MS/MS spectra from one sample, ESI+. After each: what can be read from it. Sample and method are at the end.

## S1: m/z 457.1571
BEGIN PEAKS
m_z: 457.1575 | y: 100 | id: precursor
m_z: 339.1378 | y: 2
m_z: 296.1608 | y: 2 | id: C17H23NNaO2+
m_z: 295.1512 | y: 17
m_z: 254.0371 | y: 2
m_z: 214.9235 | y: 1
m_z: 209.1567 | y: 4
m_z: 194.8159 | y: 1
m_z: 191.1452 | y: 2
m_z: 166.0499 | y: 9 | id: C8H8NO3+
m_z: 163.0411 | y: 2
m_z: 140.0699 | y: 3 | id: C7H10NO2+
m_z: 137.0979 | y: 2
m_z: 135.0813 | y: 1 | id: C9H11O+
m_z: 133.1027 | y: 5
m_z: 133.0870 | y: 2
m_z: 107.0867 | y: 2
m_z: 89.0602 | y: 2 | id: C4H9O2+
m_z: 87.0450 | y: 5 | id: C4H7O2+
m_z: 86.0970 | y: 4 | id: C5H12N+
m_z: 85.0292 | y: 2 | id: C4H5O2+
END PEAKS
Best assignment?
Ion C21H26N2NaO8+, likely [M+Na]+ of C21H26N2O8; structure open. Likely class: Benzene and substituted derivatives. This ion alone may not settle the call. Confidence 0.74. Retention time: 2.9 min.

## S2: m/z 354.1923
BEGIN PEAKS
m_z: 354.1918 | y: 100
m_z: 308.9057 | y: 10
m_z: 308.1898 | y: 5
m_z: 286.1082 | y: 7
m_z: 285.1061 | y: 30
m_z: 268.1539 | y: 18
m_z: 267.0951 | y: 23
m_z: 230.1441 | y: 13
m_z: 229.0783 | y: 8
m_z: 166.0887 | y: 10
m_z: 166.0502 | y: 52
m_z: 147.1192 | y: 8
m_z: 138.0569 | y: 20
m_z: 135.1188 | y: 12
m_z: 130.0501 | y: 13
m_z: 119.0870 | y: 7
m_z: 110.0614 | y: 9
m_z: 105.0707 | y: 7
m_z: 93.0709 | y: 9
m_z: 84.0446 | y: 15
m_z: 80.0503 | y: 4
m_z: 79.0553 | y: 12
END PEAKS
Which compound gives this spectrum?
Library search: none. No confident formula. Low-mass fragments fit 130.0501 C5H8NO3+, 105.0707 C8H9+, 84.0446 C4H6NO+, 80.0503 C5H6N+. Commonly read as 84.0446 (glutamate or glutamine fragment), though other structures fit. Retention time: 2.9 min.

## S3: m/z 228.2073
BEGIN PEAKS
m_z: 211.1331 | y: 46
m_z: 193.1225 | y: 85
m_z: 183.1494 | y: 70 | id: C10H19N2O+ loss of C2H7N
m_z: 175.1120 | y: 33
m_z: 157.1014 | y: 28
m_z: 156.1386 | y: 68 | id: C9H18NO+ loss of C3H8N2
m_z: 149.0962 | y: 13
m_z: 147.1169 | y: 26
m_z: 133.1013 | y: 16
m_z: 131.0858 | y: 15
m_z: 119.0857 | y: 23 | id: C9H11+
m_z: 111.0806 | y: 21 | id: C7H11O+
m_z: 105.0700 | y: 22 | id: C8H9+
m_z: 95.0493 | y: 42 | id: C6H7O+
m_z: 93.0701 | y: 14 | id: C7H9+
m_z: 91.0544 | y: 20 | id: C7H7+
m_z: 85.0286 | y: 24
m_z: 83.0858 | y: 50 | id: C6H11+
m_z: 83.0494 | y: 21 | id: C5H7O+
m_z: 81.0702 | y: 27 | id: C6H9+
m_z: 81.0338 | y: 100 | id: C5H5O+
m_z: 79.0545 | y: 17 | id: C6H7+
END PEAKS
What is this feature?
Best ion formula, uncertain: C12H26N3O+. This scan alone may not settle the call. Confidence 0.83. Retention time: 2.9 min.

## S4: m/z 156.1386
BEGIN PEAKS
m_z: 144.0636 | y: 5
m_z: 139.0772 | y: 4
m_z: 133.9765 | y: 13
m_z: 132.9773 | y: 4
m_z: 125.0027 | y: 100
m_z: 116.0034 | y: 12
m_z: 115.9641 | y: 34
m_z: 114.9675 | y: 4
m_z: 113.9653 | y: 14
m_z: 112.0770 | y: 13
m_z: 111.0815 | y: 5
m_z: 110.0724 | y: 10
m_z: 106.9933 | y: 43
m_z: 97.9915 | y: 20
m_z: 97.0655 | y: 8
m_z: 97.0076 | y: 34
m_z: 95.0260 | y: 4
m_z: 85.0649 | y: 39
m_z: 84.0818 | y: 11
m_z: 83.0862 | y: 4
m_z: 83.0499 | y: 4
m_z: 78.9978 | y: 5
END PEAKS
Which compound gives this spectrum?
The ion is C9H18NO+. May be an in-source fragment. Much of the strong signal is not assigned to this ion. Retention time: 2.9 min.

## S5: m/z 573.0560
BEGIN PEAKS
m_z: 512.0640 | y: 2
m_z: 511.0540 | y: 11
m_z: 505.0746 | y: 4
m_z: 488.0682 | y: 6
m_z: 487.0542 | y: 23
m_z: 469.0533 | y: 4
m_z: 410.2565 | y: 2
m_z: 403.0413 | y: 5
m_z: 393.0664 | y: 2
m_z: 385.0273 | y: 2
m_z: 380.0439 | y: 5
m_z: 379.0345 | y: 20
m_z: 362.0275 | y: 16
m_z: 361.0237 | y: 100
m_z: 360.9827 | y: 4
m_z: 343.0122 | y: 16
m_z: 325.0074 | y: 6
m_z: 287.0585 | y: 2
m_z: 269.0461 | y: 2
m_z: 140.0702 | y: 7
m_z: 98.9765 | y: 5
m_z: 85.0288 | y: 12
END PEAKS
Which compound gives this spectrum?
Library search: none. No confident formula. Mass differences fit C3H2O3 to 487.0542. Low-mass fragments fit 85.0288 C4H5O2+. Retention time: 2.9 min.

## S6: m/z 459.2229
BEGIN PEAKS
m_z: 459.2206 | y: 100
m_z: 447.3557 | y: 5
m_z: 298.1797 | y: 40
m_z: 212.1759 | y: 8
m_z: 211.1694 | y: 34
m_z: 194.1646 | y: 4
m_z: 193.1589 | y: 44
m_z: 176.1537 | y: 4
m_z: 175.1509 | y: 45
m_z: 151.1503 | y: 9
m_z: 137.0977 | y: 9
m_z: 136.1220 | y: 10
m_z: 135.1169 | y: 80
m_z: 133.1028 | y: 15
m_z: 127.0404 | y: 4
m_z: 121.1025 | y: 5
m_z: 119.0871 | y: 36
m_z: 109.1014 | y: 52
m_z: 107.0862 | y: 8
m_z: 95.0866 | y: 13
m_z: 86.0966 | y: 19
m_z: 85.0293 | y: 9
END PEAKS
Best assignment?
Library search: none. No confident formula. Mass differences fit C12H20O10 to 135.1169. Low-mass fragments fit 135.1169 C10H15+, 109.1014 C8H13+, 107.0862 C8H11+, 86.0966 C5H12N+, 85.0293 C4H5O2+. Commonly read as 86.0966 (leucine or isoleucine immonium), though other structures fit. Retention time: 2.9 min.

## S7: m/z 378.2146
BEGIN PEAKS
m_z: 378.2137 | y: 35 | id: precursor
m_z: 361.2557 | y: 5
m_z: 360.2065 | y: 1
m_z: 336.2233 | y: 1
m_z: 310.2006 | y: 10
m_z: 291.1425 | y: 2
m_z: 290.1366 | y: 15 | id: C14H18N4O3+•
m_z: 278.1779 | y: 1
m_z: 258.1118 | y: 2
m_z: 225.1512 | y: 1
m_z: 223.1343 | y: 2
m_z: 207.1156 | y: 2
m_z: 194.1279 | y: 1
m_z: 193.1227 | y: 8 | id: C12H17O2+
m_z: 175.1132 | y: 1
m_z: 137.0669 | y: 5
m_z: 136.0619 | y: 100 | id: C5H6N5+
m_z: 125.0970 | y: 1
m_z: 107.0860 | y: 2
m_z: 83.0862 | y: 1
m_z: 81.0706 | y: 1
m_z: 81.0344 | y: 4 | id: C5H5O+
END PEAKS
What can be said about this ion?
Best ion formula, uncertain: C18H28N5O4+. Confidence 0.70. Retention time: 2.9 min.
Structure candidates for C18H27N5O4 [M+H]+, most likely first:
- COC(=O)CCCCCCCC1OC(n2cnc3c(N)ncnc32)CC1O (in silico): 0.13
- other: 0.87

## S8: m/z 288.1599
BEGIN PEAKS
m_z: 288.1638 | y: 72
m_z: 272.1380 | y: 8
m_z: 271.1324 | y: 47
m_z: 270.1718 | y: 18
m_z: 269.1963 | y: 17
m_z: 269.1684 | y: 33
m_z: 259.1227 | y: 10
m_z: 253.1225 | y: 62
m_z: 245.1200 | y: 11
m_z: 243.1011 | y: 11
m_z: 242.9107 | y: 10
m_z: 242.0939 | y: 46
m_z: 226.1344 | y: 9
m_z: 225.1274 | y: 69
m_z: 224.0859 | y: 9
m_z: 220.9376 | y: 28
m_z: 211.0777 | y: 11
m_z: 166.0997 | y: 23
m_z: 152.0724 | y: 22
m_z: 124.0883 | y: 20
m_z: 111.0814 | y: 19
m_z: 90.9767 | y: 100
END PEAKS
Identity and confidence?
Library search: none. No confident formula. Mass differences fit NH3 to 271.1324, H2O + NH3 to 253.1225, C2H7N to 243.1011. Low-mass fragments fit 111.0814 C7H11O+. Retention time: 2.9 min.

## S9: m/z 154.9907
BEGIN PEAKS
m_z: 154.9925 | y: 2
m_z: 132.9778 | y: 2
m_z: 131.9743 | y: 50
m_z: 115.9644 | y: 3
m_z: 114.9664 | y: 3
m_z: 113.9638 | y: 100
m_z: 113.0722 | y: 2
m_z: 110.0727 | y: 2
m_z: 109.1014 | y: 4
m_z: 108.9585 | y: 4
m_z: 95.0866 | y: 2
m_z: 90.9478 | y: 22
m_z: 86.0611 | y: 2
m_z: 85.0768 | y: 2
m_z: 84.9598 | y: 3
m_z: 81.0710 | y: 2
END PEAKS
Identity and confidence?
Reads as inorganic or metal-containing ion. Confidence 0.80. Retention time: 2.9 min.

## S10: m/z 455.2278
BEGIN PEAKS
m_z: 455.2290 | y: 44 | id: precursor
m_z: 295.1536 | y: 4 | id: C16H23O5+
m_z: 294.1750 | y: 20
m_z: 294.1497 | y: 3
m_z: 293.1720 | y: 100 | id: C15H26NaO4+
m_z: 292.1646 | y: 3
m_z: 232.0735 | y: 13 | id: C13H12O4+•
m_z: 207.1396 | y: 3
m_z: 207.1049 | y: 3
m_z: 206.0378 | y: 3
m_z: 193.1255 | y: 3
m_z: 191.1445 | y: 5
m_z: 163.0390 | y: 22 | id: C9H7O3+
m_z: 147.1184 | y: 3
m_z: 137.0974 | y: 5
m_z: 135.0449 | y: 4
m_z: 133.1024 | y: 11
m_z: 109.0655 | y: 7 | id: C7H9O+
m_z: 97.0291 | y: 3
m_z: 95.0859 | y: 3
m_z: 93.0704 | y: 3
m_z: 85.0293 | y: 3
END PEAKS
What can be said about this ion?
Ion C21H36NaO9+, likely [M+Na]+ of C21H36O9; structure open. This scan alone may not settle the call. Confidence 0.77. Retention time: 2.9 min.

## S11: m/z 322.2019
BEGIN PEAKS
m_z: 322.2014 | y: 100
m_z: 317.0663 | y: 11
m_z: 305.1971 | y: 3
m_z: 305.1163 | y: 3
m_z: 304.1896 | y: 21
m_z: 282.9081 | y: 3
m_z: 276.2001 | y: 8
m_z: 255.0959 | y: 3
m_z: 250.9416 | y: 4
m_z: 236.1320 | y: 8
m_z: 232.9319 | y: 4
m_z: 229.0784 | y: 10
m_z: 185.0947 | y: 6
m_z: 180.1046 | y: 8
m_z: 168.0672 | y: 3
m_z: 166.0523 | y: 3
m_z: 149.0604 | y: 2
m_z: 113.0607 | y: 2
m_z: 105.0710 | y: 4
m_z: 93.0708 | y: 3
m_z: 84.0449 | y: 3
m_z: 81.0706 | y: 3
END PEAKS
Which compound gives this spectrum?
The ion is C18H28NO4+. Retention time: 3.0 min.

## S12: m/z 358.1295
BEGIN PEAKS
m_z: 288.1598 | y: 3
m_z: 197.1031 | y: 2
m_z: 196.0970 | y: 15 | id: C10H14NO3+
m_z: 185.1676 | y: 3
m_z: 179.0705 | y: 8 | id: C10H11O3+
m_z: 164.0426 | y: 12
m_z: 163.0392 | y: 100 | id: C9H7O3+
m_z: 147.0444 | y: 4 | id: C9H7O2+
m_z: 146.1185 | y: 1
m_z: 145.0287 | y: 7 | id: C9H5O2+
m_z: 137.0614 | y: 3
m_z: 136.0759 | y: 7 | id: C8H10NO+
m_z: 135.0442 | y: 5 | id: C8H7O2+
m_z: 119.0508 | y: 2
m_z: 117.0348 | y: 2
m_z: 86.0967 | y: 5 | id: C5H12N+
END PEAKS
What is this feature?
Best ion formula, uncertain: C19H20NO6+. This scan alone may not settle the call. Confidence 0.90. Retention time: 3.0 min.
Structure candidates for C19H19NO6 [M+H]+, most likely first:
- O=C(O)COc1ccc(CCNC(=O)C=Cc2ccc(O)c(O)c2)cc1: 0.13
- other: 0.87

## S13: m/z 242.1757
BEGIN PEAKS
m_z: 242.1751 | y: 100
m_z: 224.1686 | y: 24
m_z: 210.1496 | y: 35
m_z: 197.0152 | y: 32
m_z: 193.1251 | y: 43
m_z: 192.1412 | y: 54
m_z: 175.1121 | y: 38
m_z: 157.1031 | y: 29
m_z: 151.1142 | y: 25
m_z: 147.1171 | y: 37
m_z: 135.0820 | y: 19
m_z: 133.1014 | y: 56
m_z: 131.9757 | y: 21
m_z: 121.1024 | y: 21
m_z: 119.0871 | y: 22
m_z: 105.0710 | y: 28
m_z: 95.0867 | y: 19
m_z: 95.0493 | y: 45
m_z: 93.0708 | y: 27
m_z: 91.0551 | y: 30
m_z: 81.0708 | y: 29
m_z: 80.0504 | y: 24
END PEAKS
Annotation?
The ion is C13H24NO3+. This ion alone may not settle the call. Retention time: 3.0 min.

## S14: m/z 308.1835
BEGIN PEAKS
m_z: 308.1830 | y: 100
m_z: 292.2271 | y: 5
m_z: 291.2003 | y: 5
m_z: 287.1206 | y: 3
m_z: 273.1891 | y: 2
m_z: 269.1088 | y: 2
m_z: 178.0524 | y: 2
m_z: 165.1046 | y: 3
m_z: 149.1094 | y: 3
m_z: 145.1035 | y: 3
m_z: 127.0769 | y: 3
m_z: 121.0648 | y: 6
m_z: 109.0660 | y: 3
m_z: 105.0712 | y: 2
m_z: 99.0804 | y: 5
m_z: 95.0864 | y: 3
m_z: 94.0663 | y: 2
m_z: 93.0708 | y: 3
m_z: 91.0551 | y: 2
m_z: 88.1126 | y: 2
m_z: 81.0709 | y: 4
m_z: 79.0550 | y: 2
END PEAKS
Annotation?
The ion is C15H27NNaO4+. This ion alone may not settle the call. Retention time: 3.0 min.

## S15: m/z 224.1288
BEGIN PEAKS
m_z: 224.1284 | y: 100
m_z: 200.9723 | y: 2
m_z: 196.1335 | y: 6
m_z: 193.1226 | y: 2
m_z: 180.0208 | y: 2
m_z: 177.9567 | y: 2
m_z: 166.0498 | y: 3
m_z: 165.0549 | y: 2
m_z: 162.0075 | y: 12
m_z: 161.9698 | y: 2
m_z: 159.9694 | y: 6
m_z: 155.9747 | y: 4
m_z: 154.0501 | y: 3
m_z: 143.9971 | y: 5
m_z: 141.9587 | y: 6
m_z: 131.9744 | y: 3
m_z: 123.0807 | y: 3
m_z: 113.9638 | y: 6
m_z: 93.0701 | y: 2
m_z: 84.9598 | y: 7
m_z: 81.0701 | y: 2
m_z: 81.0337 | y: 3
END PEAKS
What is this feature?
Best ion formula, uncertain: C12H18NO3+. The call may need more than this one scan. Retention time: 3.0 min.

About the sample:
Species: Zea mays
Instrument: Q-Exactive
Preparation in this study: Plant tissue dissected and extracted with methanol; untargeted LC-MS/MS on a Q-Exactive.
Material: corn plant tissue
Extract: methanol
Treatment: untreated control
Data set: Corn-Bacillus Interaction V
